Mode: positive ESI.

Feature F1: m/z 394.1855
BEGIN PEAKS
	79.0548, 9 <C6H7+>
	81.0705, 26 <C6H9+>
	107.0495, 18 <C7H7O+>
	109.0652, 15 <C7H9O+>
	111.0444, 8 <C6H7O2+>
	119.0495, 15 <C8H7O+>
	137.0598, 50 <C8H9O2+>
	155.0704, 19 <C8H11O3+>
	203.0703, 24 <C12H11O3+ (C8H17NO4 lost)>
	205.0859, 21 <C12H13O3+ (C8H15NO4 lost)>
	267.0853, 11
	287.1283, 10 <C17H19O4+ (C3H9NO3 lost)>
	299.1277, 7 <C18H19O4+ (C2H9NO3 lost)>
	313.1429, 7
	329.1385, 18 <C19H21O5+ (CH7NO2 lost)>
	331.1542, 29 <C19H23O5+ (CH5NO2 lost)>
	333.1334, 22 <C18H21O6+ (C2H7NO lost)>
	341.1380, 14
	347.1490, 25 <C19H23O6+ (CH5NO lost)>
	359.1486, 100
	359.1834, 7
	377.1583, 46
END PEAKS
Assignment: C20H28NO7+; most likely C20H24O7 as [M+NH4]+. No structure assigned. Estimated probability 0.98. RT 435 s.

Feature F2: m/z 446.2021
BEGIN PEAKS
	167.0707, 30 <C9H11O3+>
	217.0861, 35 <C13H13O3+>
	231.1017, 45 <C14H15O3+>
	259.0970, 48
	273.1126, 41
	277.1077, 39
	287.0916, 37
	291.1231, 47
	301.1073, 38 <C17H17O5+ (C3H15NO5 lost)>
	305.1024, 36
	305.1390, 31 <C17H21O5+ (C3H11NO5 lost)>
	319.1181, 80 <C17H19O6+ (C3H13NO4 lost)>
	319.1545, 31 <C18H23O5+ (C2H9NO5 lost)>
	337.1284, 48 <C17H21O7+ (C3H11NO3 lost)>
	347.1125, 42
	351.1444, 56 <C18H23O7+ (C2H9NO3 lost)>
	365.1228, 42
	379.1383, 52
	397.1463, 63
	410.2654, 100
	411.1619, 33
	446.2062, 50 <precursor>
END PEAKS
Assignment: Ion formula C20H32NO10+; adduct and structure open. Estimated probability 0.99. RT 436 s.

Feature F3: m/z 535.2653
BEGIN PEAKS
	75.0448, 11 <C3H7O2+>
	79.0548, 6 <C6H7+>
	81.0705, 52 <C6H9+>
	83.0862, 5 <C6H11+>
	85.0654, 15 <C5H9O+>
	87.0810, 5 <C5H11O+>
	93.0552, 21 <C3H9O3+>
	99.0809, 100 <C6H11O+>
	106.0655, 6 <C7H8N+>
	117.0913, 36 <C6H13O2+>
	132.0446, 54 <C8H6NO+>
	145.1224, 9 <C8H17O2+>
	150.0551, 19 <C8H8NO2+>
	157.1225, 12 <C9H17O2+>
	175.1330, 23 <C9H19O3+>
	193.1436, 94 <C9H21O4+>
	225.1026, 7 <C14H13N2O+>
	269.0922, 13 <C15H13N2O3+>
	343.1281, 9
	401.1705, 6
	459.2126, 20
	517.2560, 9 <C27H37N2O8+ (H2O lost)>
END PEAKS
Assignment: C27H39N2O9+; most likely C27H38N2O9 as [M+H]+. No structure assigned. Estimated probability 0.76. RT 441 s.

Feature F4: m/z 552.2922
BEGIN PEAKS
	75.0447, 8 <C3H7O2+>
	79.0548, 5 <C6H7+>
	81.0705, 32 <C6H9+>
	83.0861, 4 <C6H11+>
	85.0654, 11 <C5H9O+>
	87.0809, 4
	93.0551, 17 <C3H9O3+>
	99.0809, 74 <C6H11O+>
	117.0913, 28 <C6H13O2+>
	132.0445, 37 <C8H6NO+>
	145.1224, 9 <C8H17O2+>
	150.0551, 13 <C8H8NO2+>
	157.1223, 10 <C9H17O2+>
	175.1329, 21 <C9H19O3+>
	193.1435, 100 <C9H21O4+>
	225.1029, 6 <C14H13N2O+>
	269.0922, 13 <C15H13N2O3+>
	343.1287, 10
	361.1394, 5
	401.1708, 11
	459.2123, 15
	517.2573, 9 <C27H37N2O8+ (H2O + NH3 lost)>
END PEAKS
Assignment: Tentative composition C27H42N3O9+. Estimated probability 0.69. RT 442 s.

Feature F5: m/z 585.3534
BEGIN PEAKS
	79.0549, 4 <C6H7+>
	93.0703, 5 <C7H9+>
	94.0656, 6 <C6H8N+>
	95.0496, 4 <C6H7O+>
	96.0814, 4 <C6H10N+>
	105.0704, 6 <C8H9+>
	107.0859, 4 <C8H11+>
	119.0857, 5 <C9H11+>
	131.0860, 4 <C10H11+>
	133.0649, 7 <C9H9O+>
	133.1017, 4 <C10H13+>
	150.0911, 6 <C9H12NO+>
	150.1279, 4 <C10H16N+>
	178.1226, 11 <C11H16NO+>
	196.1332, 5 <C11H18NO2+>
	318.2426, 9
	450.3013, 3 <C29H40NO3+ (C4H9NO4 lost)>
	485.3376, 11 <C29H45N2O4+ (C4H4O3 lost)>
	535.3163, 7
	553.3273, 9 <C32H45N2O6+ (CH4O lost)>
	567.3416, 3
	585.3536, 100 <precursor>
END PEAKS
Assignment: C33H49N2O7+; most likely C33H48N2O7 as [M+H]+. No structure assigned. Estimated probability 0.85. RT 443 s.

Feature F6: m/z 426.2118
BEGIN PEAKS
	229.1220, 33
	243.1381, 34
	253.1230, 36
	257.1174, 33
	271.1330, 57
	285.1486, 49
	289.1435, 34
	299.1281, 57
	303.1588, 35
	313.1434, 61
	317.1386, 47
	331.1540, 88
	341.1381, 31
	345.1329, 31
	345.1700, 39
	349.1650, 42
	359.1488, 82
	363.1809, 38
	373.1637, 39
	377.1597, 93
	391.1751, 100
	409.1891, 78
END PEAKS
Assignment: C21H32NO8+; most likely C21H28O8 as [M+NH4]+. No structure assigned. RT 444 s.

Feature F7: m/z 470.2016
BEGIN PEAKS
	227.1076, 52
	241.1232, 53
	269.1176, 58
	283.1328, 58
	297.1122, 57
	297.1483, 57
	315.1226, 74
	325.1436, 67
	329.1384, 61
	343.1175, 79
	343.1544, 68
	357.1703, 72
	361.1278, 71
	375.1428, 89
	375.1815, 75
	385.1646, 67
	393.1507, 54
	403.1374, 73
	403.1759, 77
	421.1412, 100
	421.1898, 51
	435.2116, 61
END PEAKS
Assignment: C22H32NO10+; most likely C22H28O10 as [M+NH4]+. No structure assigned. RT 444 s.

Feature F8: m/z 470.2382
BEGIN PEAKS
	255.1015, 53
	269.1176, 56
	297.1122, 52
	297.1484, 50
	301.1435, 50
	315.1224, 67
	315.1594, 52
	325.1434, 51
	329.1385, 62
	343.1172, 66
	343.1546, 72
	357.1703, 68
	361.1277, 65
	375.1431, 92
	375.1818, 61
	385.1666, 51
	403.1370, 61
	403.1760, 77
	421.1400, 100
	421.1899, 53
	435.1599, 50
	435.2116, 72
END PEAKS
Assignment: C23H36NO9+; most likely C23H32O9 as [M+NH4]+. No structure assigned. RT 444 s.

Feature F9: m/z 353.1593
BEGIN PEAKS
	145.1012, 69 <C11H13+>
	149.0961, 40 <C10H13O+>
	159.0804, 56 <C11H11O+ (C7H14O6 lost)>
	161.0959, 34 <C11H13O+ (C7H12O6 lost)>
	163.1116, 48 <C11H15O+ (C7H10O6 lost)>
	173.0960, 100 <C12H13O+ (C6H12O6 lost)>
	187.0755, 34 <C12H11O2+ (C6H14O5 lost)>
	187.1119, 48 <C13H15O+ (C5H10O6 lost)>
	191.1065, 49 <C12H15O2+ (C6H10O5 lost)>
	201.0910, 64 <C13H13O2+ (C5H12O5 lost)>
	205.1221, 76 <C13H17O2+ (C5H8O5 lost)>
	215.1068, 80 <C14H15O2+ (C4H10O5 lost)>
	219.1016, 94 <C13H15O3+ (C5H10O4 lost)>
	229.1217, 41
	233.1170, 72 <C14H17O3+ (C4H8O4 lost)>
	243.1015, 55 <C15H15O3+ (C3H10O4 lost)>
	261.1122, 69 <C15H17O4+ (C3H8O3 lost)>
	275.1278, 63 <C16H19O4+ (C2H6O3 lost)>
	293.1381, 43
	303.1228, 39 <C17H19O5+ (CH6O2 lost)>
	321.1331, 45
	353.1586, 54 <precursor>
END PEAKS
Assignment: C18H25O7+; most likely C18H24O7 as [M+H]+. No structure assigned. Estimated probability 0.89. RT 447 s.

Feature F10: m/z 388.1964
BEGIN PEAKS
	159.0804, 28 <C11H11O+>
	173.0962, 63 <C12H13O+>
	191.1067, 44 <C12H15O2+ (C6H15NO6 lost)>
	201.0912, 46 <C13H13O2+ (C5H17NO6 lost)>
	205.1222, 60 <C13H17O2+ (C5H13NO6 lost)>
	215.1068, 45
	219.1017, 100
	229.0861, 29
	233.1171, 86
	243.1018, 27 <C15H15O3+ (C3H15NO5 lost)>
	247.0963, 39
	251.1279, 30 <C14H19O4+ (C4H11NO4 lost)>
	261.1122, 94 <C15H17O4+ (C3H13NO4 lost)>
	275.1283, 36 <C16H19O4+ (C2H11NO4 lost)>
	279.1232, 68 <C15H19O5+ (C3H11NO3 lost)>
	289.1077, 43 <C16H17O5+ (C2H13NO3 lost)>
	293.1380, 96
	307.1180, 43 <C16H19O6+ (C2H11NO2 lost)>
	311.1492, 32 <C16H23O6+ (C2H7NO2 lost)>
	321.1339, 80 <C17H21O6+ (CH9NO2 lost)>
	339.1447, 71 <C17H23O7+ (CH7NO lost)>
	353.1596, 59 <C18H25O7+ (H2O + NH3 lost)>
END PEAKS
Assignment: C18H30NO8+; most likely C18H26O8 as [M+NH4]+. No structure assigned. Estimated probability 0.98. RT 447 s.

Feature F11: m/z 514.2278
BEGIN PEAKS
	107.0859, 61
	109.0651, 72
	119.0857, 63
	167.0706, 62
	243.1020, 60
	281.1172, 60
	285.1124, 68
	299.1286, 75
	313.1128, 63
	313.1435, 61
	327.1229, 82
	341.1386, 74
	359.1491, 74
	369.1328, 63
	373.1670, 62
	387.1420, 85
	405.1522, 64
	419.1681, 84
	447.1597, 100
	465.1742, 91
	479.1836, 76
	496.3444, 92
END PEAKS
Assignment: C24H36NO11+; most likely C24H32O11 as [M+NH4]+. No structure assigned. RT 447 s.

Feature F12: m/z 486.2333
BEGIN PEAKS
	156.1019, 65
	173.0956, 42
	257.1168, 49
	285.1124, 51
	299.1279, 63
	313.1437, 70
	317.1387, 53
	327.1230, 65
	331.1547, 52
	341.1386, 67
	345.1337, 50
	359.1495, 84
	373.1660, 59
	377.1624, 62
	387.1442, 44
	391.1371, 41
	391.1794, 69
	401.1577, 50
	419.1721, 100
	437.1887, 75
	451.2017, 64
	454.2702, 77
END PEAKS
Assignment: Ion formula C23H36NO10+; adduct and structure open. RT 448 s.

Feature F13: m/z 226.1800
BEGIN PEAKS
	81.0705, 1
	83.0862, 2
	95.0859, 2
	109.0652, 1
	110.0969, 5 <C7H12N+ (C6H12O2 lost)>
	123.0807, 1
	137.1325, 1
	138.0911, 4 <C8H12NO+ (C5H12O lost)>
	165.1270, 2
	166.0952, 1
	166.1218, 1
	180.1746, 15 <C12H22N+ (CH2O2 lost)>
	198.1855, 3 <C12H24NO+ (CO lost)>
	208.1696, 49 <C13H22NO+ (H2O lost)>
	226.1801, 100 <precursor>
END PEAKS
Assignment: C13H24NO2+; most likely C13H23NO2 as [M+H]+. No structure assigned. Estimated probability 0.87. RT 448 s.

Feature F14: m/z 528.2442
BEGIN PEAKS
	95.0496, 8 <C6H7O+>
	105.0701, 7 <C8H9+>
	107.0858, 6 <C8H11+>
	109.0651, 7 <C7H9O+>
	119.0857, 6 <C9H11+>
	121.0650, 6 <C8H9O+>
	127.0391, 65 <C6H7O3+>
	128.0424, 8
	145.0497, 22 <C6H9O4+>
	175.0749, 7
	182.1540, 100 <C11H20NO+>
	189.0905, 6
	295.1324, 6
	313.1435, 6
	341.1395, 8
	355.1543, 6
	369.1305, 6
	373.1655, 8
	383.1475, 7
	401.1623, 10
	415.1759, 6 <C23H27O7+ (C2H11NO4 lost)>
	461.1824, 11 <C24H29O9+ (CH9NO2 lost)>
END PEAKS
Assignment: Tentative composition C25H38NO11+. This ion alone may not settle the call. Estimated probability 0.83. RT 450 s.

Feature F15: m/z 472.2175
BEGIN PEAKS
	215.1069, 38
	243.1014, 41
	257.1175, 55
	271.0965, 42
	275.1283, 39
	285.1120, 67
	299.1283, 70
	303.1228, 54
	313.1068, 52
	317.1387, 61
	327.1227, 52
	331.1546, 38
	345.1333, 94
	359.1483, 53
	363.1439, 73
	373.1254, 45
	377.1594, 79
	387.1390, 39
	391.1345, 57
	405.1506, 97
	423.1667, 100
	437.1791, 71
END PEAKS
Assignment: C22H34NO10+; most likely C22H30O10 as [M+NH4]+. No structure assigned. RT 450 s.

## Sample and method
Source given for the study: environmental samples
Acquired on: Q Exactive
Preparation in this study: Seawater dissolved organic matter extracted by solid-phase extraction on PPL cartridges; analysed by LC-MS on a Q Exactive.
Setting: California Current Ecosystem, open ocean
Extract: solid-phase extraction, PPL cartridge
Material: seawater dissolved organic matter
Title: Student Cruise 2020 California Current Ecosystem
